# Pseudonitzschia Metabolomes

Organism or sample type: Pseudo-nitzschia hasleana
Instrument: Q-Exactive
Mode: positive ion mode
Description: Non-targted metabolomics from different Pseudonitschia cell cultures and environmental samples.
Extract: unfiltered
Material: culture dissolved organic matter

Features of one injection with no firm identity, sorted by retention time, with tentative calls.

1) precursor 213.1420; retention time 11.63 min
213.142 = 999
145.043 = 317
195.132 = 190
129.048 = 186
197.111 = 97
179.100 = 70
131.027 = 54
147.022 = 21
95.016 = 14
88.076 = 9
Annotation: Ion formula probably C11H21N2S+. Another ion of the same compound would help confirm this.

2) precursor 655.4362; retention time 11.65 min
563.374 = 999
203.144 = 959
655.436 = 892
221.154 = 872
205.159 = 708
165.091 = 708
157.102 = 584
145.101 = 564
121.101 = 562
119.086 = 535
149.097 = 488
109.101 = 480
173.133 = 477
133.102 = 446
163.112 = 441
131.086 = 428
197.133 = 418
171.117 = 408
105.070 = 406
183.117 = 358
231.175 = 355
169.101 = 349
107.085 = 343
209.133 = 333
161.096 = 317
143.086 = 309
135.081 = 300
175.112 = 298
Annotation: Ion formula probably C43H59O5+. (p = 0.58)

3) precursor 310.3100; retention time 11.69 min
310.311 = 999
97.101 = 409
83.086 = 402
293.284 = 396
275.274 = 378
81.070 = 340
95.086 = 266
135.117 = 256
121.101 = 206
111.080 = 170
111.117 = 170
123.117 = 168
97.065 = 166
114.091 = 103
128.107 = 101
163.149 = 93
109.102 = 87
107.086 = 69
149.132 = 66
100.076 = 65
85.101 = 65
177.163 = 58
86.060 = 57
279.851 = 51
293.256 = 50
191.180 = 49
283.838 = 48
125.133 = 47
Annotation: Likely formula C20H39NO ([M+H]+, ion C20H40NO+). (p = 0.81)

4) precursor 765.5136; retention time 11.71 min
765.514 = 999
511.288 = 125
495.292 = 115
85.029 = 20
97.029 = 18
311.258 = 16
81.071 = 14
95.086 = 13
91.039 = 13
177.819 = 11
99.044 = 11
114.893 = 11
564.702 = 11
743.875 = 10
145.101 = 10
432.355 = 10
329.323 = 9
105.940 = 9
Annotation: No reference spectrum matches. No confident formula. Fragments with one fitting formula: 97.029 C5H5O2+, 85.029 C4H5O2+, 81.071 C6H9+.

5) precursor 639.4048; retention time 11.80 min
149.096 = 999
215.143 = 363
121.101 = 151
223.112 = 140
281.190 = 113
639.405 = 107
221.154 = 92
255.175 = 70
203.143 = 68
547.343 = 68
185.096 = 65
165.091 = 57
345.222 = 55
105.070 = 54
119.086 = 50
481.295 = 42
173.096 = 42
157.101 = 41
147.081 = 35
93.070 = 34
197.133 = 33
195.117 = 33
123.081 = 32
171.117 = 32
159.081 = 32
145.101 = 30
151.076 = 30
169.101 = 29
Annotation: Ion formula probably C42H55O5+. (p = 0.58)

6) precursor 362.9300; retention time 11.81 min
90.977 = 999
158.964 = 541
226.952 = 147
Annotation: Probably not a sample metabolite as such: salt cluster ion, C2H9O10SNa6+. (p = 0.97)

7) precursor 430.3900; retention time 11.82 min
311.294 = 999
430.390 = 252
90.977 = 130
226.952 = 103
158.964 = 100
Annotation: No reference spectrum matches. Candidate ion formulas, none certain: C25H52NO4+, score 0.37.

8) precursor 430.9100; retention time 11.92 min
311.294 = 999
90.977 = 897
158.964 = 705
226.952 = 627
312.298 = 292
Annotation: Likely inorganic or metal-containing ion. A better scan would help confirm this. (p = 0.78)

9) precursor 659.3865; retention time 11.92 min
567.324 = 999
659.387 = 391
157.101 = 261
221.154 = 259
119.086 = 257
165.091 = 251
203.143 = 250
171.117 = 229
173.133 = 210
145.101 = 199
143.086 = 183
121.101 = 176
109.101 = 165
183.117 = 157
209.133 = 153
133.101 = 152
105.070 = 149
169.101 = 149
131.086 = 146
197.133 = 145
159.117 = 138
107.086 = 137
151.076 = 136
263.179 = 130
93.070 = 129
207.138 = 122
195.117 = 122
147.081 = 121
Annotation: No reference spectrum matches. Candidate ion formulas, none certain: C41H56O5P+, score 0.20; C31H55N4O11+, score 0.15. Fragments with one fitting formula: 171.117 C13H15+, 157.101 C12H13+, 119.086 C9H11+.

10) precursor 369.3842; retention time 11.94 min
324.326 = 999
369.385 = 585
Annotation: Tentatively Stearamidopropyl dimethylamine, CCCCCCCCCCCCCCCCCC(=O)NCCCN(C)C or a related isomer (C23H48N2O, [M+H]+). (p = 0.68).
Candidates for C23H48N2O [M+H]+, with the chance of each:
- 68% Stearamidopropyl dimethylamine, CCCCCCCCCCCCCCCCCC(=O)NCCCN(C)C
- 32% none of these

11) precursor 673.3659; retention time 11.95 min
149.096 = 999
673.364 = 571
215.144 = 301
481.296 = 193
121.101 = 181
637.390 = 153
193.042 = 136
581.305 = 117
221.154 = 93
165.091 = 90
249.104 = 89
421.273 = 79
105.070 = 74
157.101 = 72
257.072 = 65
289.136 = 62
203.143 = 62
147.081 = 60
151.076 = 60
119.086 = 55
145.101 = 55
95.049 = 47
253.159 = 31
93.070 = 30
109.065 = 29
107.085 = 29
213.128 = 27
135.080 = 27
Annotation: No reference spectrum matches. Candidate ion formulas, none certain: C41H54O6P+, score 0.30. Precursor loses HCl to 637.390. Fragments with one fitting formula: 149.096 C10H13O+, 121.101 C9H13+, 105.070 C8H9+.

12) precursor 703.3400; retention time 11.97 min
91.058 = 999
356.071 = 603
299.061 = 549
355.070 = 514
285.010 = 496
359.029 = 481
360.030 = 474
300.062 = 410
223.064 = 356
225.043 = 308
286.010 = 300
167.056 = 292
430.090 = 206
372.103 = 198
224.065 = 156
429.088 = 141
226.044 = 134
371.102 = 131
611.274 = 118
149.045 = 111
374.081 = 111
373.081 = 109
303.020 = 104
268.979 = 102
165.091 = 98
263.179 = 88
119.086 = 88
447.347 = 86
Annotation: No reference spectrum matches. No confident formula. Fragments with one fitting formula: 149.045 C5H9O5+, 119.086 C9H11+.

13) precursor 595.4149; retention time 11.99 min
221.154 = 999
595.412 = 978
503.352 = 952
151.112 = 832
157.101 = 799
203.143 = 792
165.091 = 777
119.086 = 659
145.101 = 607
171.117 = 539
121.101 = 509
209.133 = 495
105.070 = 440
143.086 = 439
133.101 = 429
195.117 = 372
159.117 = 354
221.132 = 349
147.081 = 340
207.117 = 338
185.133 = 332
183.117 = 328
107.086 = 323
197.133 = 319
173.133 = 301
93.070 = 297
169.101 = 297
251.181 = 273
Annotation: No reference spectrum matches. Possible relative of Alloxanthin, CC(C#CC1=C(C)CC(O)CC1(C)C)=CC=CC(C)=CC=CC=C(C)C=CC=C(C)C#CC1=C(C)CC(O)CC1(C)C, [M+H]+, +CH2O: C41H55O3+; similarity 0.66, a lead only. Candidate ion formulas, none certain: C41H55O3+, score 0.84. If right, neutral C41H54O3, [M+H]+. Assuming C41H55O3+: fragments: 503.352 C34H47O3+, 221.154 C14H21O2+, 151.112 C10H15O+.

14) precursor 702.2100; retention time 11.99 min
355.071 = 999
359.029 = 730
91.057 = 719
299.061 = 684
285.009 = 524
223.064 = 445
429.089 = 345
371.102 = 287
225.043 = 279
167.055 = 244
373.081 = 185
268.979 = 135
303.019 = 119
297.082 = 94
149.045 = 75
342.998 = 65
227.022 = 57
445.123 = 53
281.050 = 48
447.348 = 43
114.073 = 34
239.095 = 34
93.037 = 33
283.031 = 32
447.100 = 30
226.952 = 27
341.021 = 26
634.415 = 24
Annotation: Likely siloxane background ion. (p = 0.95)

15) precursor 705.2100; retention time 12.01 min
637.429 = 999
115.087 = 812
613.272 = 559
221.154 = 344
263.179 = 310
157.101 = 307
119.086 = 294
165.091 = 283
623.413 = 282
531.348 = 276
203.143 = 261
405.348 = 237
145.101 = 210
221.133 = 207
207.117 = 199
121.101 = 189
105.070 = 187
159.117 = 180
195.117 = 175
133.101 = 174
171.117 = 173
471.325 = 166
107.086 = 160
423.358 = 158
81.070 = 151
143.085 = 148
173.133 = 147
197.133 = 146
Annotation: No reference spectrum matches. No confident formula. Fragments with one fitting formula: 157.101 C12H13+, 119.086 C9H11+, 115.087 C5H11N2O+.

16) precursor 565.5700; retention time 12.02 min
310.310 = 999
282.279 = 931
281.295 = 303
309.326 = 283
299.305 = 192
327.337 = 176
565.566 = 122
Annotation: [M+H]+ of C36H72N2O2; probably N-[2-(hexadecanoylamino)ethyl]octadecanamide, CCCCCCCCCCCCCCCCCC(=O)NCCNC(=O)CCCCCCCCCCCCCCC or a near isomer. Class: Fatty Acyls. (p = 0.73).
Candidates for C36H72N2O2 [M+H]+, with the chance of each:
- 73% N-[2-(hexadecanoylamino)ethyl]octadecanamide, CCCCCCCCCCCCCCCCCC(=O)NCCNC(=O)CCCCCCCCCCCCCCC
- 27% none of these

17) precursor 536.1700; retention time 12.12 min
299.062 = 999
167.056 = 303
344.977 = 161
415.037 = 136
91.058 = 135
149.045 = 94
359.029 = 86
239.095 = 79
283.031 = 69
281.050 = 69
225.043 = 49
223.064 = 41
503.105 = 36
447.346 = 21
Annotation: Likely siloxane background ion. (p = 0.95)

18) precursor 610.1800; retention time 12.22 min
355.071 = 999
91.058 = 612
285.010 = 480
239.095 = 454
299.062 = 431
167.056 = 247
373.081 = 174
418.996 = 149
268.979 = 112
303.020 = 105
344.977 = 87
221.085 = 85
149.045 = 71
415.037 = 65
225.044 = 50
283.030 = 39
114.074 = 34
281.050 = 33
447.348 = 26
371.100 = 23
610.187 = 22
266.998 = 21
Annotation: Likely siloxane background ion. (p = 0.95)

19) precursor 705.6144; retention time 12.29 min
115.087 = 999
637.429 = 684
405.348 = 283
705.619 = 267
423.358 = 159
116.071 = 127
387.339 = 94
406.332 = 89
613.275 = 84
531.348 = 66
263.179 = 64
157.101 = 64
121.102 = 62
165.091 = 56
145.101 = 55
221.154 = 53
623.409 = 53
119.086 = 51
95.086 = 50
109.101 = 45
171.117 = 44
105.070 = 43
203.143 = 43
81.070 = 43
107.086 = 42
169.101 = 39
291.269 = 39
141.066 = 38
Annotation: Likely formula C43H80N2O5 ([M+H]+, ion C43H81N2O5+). A better scan would help confirm this. (p = 0.75).
Candidates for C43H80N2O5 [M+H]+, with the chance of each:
- 14% CCCCCCCCC=CCCCCCCCC(=O)OC(CCCCCCCC=CCCCCCCCC)CC(=O)NC(CCCN)C(=O)O (in silico)
- 4% CCCCCCCCC=CCCCCCCCC(=O)OC(C=CCCCCCCCC)CCCCCCCCC(=O)NC(CCCN)C(=O)O
- 82% none of these
